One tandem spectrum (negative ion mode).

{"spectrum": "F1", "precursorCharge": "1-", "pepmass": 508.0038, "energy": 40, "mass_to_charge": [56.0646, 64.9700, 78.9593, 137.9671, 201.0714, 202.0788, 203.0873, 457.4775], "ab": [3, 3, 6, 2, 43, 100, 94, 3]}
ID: Ranked ion formulas (unconfirmed): C16H14NO16S- 0.18; C16H16NO14P2- 0.11. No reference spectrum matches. Eluted at 5.1 min.

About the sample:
Instrument: Thermo Orbitrap Exploris 120
Preparation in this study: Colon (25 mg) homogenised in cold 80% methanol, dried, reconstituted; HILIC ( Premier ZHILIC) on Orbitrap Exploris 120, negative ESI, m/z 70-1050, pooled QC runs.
Run type: pooled QC
Sample: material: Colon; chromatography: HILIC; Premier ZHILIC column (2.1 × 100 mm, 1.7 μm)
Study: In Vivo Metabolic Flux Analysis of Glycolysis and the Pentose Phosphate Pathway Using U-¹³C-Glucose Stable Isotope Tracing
